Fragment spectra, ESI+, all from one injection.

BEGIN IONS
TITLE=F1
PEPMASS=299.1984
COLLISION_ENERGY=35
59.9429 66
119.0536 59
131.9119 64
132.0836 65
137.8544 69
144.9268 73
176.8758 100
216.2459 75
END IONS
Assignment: Ion formula C15H32KO3+; adduct and structure open. Another ion of the same compound would help confirm this. Some main peaks are unassigned, so the spectrum may be mixed. Retention 535 s.

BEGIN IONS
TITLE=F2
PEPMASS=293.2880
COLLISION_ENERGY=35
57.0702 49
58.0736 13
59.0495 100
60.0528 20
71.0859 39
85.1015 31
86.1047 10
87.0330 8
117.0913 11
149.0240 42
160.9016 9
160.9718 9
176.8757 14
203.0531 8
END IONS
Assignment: C16H38NO3+; most likely C16H34O3 as [M+NH4]+. No structure assigned. The selected precursor is its M+1 isotope peak. Confidence 0.89. Retention 531 s.

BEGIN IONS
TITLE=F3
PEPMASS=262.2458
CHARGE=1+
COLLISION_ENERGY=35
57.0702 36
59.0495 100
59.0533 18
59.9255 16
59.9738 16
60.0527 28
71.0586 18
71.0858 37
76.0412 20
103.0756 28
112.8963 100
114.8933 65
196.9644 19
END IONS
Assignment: Ion formula C15H33O3+; adduct and structure open. The selected precursor is its M+1 isotope peak. Retention 535 s.

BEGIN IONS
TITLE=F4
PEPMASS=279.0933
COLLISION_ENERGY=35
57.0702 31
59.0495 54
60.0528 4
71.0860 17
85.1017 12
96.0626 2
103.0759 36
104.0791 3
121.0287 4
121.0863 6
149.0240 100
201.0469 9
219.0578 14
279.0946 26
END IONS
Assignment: Best ion formula, uncertain: C18H16OP+. Some main peaks are unassigned, so the spectrum may be mixed. The spectrum may be mixed. Retention 533 s.

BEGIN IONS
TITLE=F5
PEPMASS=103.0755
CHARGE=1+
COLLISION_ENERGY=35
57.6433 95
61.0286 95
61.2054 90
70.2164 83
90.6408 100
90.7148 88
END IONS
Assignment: Losses from the precursor: C3H6 to 61.0286. Ion formula C5H11O2+; adduct and structure open. This scan alone may not settle the call. Some main peaks are unassigned, so the spectrum may be mixed. Retention 531 s.

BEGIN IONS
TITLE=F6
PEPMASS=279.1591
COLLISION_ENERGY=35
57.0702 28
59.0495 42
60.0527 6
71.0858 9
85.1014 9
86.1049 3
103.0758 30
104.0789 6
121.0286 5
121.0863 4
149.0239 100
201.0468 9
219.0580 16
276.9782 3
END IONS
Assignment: C16H23O4+; most likely C16H22O4 as [M+H]+. No structure assigned. Confidence 0.79. The spectrum may be mixed. Retention 531 s.
Structure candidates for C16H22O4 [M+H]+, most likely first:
- Dibutyl phthalate, CCCCOC(=O)c1ccccc1C(=O)OCCCC (0.30)
- Octyl hydrogen phthalate, CCCCCCCCOC(=O)c1ccccc1C(=O)O (0.08)
- Diisobutyl phthalate, CC(C)COC(=O)c1ccccc1C(=O)OCC(C)C (0.07)
- something else (0.55)

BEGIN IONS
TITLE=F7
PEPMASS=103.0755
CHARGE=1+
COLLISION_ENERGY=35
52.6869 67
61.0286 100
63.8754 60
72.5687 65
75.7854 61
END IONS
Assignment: Losses from the precursor: C3H6 to 61.0286. Ion formula C5H11O2+; adduct and structure open. This scan alone may not settle the call. Some main peaks are unassigned, so the spectrum may be mixed. Retention 541 s.

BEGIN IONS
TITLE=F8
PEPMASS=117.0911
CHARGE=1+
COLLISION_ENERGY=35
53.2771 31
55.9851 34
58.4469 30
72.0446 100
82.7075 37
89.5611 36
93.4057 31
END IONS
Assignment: C6H13O2+; most likely C6H12O2 as [M+H]+. No structure assigned. Some main peaks are unassigned, so the spectrum may be mixed. Retention 535 s.

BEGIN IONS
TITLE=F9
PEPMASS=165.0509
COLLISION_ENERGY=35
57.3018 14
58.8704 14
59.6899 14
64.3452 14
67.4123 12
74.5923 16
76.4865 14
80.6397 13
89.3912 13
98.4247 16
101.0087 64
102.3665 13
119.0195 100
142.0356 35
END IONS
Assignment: Likely magnesium adduct ion: MgC6H9N2O2+. Confidence 0.65. Retention 537 s.

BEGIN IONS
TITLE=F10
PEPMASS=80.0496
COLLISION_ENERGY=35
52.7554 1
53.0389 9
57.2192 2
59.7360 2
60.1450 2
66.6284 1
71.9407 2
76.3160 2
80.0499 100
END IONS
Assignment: Losses from the precursor: HCN to 53.0389. Ion formula C5H6N+; adduct and structure open. This scan alone may not settle the call. Retention 534 s.

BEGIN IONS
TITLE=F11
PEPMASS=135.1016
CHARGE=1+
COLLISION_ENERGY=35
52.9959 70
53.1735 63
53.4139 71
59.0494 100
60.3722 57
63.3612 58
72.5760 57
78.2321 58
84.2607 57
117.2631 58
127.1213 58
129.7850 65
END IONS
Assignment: C6H15O3+; most likely C6H14O3 as [M+H]+. No structure assigned. Some main peaks are unassigned, so the spectrum may be mixed. Retention 540 s.

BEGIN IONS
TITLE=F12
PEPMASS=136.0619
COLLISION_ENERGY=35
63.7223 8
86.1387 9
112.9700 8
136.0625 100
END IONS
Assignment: Ion formula C5H6N5+; adduct and structure open. This scan alone may not settle the call. Retention 539 s.

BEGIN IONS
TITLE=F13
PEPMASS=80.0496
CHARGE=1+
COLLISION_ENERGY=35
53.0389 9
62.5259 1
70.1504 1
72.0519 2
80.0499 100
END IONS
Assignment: Losses from the precursor: HCN to 53.0389. Ion formula C5H6N+; adduct and structure open. This scan alone may not settle the call. Confidence 0.96. Retention 540 s.

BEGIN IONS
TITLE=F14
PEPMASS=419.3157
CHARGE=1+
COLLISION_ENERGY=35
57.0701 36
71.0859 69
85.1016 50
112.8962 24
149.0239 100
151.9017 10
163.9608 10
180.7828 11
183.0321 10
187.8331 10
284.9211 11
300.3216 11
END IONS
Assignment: Tentative formulas, best first: C26H43O4+, score 0.72. Top candidate: [M+H]+ of C26H42O4. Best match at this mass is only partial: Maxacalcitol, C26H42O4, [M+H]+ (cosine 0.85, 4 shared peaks). Retention 535 s.

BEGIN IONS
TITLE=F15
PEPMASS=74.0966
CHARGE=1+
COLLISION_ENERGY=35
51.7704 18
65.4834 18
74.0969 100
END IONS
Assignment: Ion formula C4H12N+; adduct and structure open. This scan alone may not settle the call. Retention 542 s.

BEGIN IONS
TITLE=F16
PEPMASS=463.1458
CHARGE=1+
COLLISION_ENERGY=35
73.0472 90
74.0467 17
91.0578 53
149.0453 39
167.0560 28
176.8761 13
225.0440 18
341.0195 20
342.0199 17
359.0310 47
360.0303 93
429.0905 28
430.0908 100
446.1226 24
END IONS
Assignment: Reads as siloxane background ion. Confidence 0.95. Retention 538 s.

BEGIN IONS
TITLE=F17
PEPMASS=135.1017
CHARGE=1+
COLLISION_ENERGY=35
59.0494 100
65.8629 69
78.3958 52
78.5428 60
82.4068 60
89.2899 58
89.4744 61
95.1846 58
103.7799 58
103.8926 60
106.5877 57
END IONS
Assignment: Ion formula C6H15O3+; adduct and structure open. This scan alone may not settle the call. Some main peaks are unassigned, so the spectrum may be mixed. Retention 535 s.

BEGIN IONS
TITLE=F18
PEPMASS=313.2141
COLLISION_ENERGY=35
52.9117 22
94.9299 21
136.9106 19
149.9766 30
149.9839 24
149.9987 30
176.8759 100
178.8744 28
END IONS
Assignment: Ion formula C16H34KO3+; adduct and structure open. Another ion of the same compound would help confirm this. Some main peaks are unassigned, so the spectrum may be mixed. Retention 536 s.

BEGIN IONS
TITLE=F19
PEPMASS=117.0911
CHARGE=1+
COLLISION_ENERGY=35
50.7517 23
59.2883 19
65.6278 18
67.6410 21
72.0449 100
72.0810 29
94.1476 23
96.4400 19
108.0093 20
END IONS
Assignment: C6H13O2+; most likely C6H12O2 as [M+H]+. No structure assigned. Some main peaks are unassigned, so the spectrum may be mixed. Retention 541 s.

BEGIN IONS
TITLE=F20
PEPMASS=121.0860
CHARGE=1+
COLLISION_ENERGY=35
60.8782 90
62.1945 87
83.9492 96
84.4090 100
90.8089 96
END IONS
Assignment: Best ion formula, uncertain: C5H13O3+. This scan alone may not settle the call. Some main peaks are unassigned, so the spectrum may be mixed. Retention 540 s.

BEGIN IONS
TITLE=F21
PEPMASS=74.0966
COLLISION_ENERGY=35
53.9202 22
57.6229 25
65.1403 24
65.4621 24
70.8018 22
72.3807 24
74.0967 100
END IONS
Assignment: Best ion formula, uncertain: C4H12N+. This scan alone may not settle the call. Some main peaks are unassigned, so the spectrum may be mixed. Retention 537 s.

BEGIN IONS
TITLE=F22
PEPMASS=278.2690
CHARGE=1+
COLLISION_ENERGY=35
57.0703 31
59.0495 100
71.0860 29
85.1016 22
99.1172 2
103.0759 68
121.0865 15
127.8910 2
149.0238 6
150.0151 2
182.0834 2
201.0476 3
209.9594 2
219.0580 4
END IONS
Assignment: [M+NH4]+ of C15H32O3; a weak lead is 1-[2-(2-methoxyethoxy)ethoxy]decane, CCCCCCCCCCOCCOCCOC or something close to it. Confidence 0.52. Retention 533 s.
Structure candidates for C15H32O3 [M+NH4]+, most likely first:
- 1-[2-(2-methoxyethoxy)ethoxy]decane, CCCCCCCCCCOCCOCCOC (0.52)
- 2-(1-decoxypropan-2-yloxy)ethanol, CCCCCCCCCCOCC(C)OCCO (0.04)
- something else (0.44)

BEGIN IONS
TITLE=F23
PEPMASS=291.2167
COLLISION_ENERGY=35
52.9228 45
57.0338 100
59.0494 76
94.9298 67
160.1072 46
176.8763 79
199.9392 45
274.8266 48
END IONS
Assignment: Best ion formula, uncertain: C15H31O5+. Some main peaks are unassigned, so the spectrum may be mixed. Retention 542 s.

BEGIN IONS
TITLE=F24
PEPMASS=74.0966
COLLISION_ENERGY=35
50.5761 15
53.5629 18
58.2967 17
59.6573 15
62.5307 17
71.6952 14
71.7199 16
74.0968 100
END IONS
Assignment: Ion formula C4H12N+; adduct and structure open. This scan alone may not settle the call. Retention 532 s.

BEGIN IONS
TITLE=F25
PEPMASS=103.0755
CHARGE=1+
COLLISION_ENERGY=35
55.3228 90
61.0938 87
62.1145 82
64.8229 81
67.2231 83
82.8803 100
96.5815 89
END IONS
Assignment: Ion formula C5H11O2+; adduct and structure open. This scan alone may not settle the call. Some main peaks are unassigned, so the spectrum may be mixed. Retention 536 s.

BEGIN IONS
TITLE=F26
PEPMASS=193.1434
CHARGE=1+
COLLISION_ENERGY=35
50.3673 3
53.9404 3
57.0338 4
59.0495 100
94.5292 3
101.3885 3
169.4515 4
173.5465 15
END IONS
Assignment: Ion formula C9H21O4+; adduct and structure open. Confidence 0.97. Retention 540 s.
Structure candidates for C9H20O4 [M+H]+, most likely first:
- 2-[2-(2-hydroxypropoxy)propoxy]propan-1-ol, CC(O)COC(C)COC(C)CO (0.30)
- 3-[3-(3-hydroxypropoxy)propoxy]propan-1-ol, OCCCOCCCOCCCO (0.10)
- CC(CO)OCCCOCCCO (in silico) (0.03)
- something else (0.57)

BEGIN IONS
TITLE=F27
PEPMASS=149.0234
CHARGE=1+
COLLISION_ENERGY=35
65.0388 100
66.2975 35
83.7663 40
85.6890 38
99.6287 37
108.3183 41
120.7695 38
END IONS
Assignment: Ion formula C8H5O3+; adduct and structure open. This scan alone may not settle the call. Some main peaks are unassigned, so the spectrum may be mixed. Retention 542 s.

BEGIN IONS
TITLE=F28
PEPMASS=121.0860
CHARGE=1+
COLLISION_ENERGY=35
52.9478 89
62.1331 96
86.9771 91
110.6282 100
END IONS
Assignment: Best ion formula, uncertain: C5H13O3+. Another ion of the same compound would help confirm this. Some main peaks are unassigned, so the spectrum may be mixed. Retention 535 s.

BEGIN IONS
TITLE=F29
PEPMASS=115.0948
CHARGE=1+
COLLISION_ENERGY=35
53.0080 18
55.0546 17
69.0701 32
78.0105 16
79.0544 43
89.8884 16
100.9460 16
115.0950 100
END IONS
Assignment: Ion formula C6H12NO+; adduct and structure open. The selected precursor is its M+1 isotope peak. Confidence 0.98. The spectrum may be mixed. Retention 539 s.

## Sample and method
Source: Vibrio cholerae
MS platform: Thermo Fusion Orbitrap
Strain: N16961 background
Material: bacterial cells
Method: hilic pos
Sample: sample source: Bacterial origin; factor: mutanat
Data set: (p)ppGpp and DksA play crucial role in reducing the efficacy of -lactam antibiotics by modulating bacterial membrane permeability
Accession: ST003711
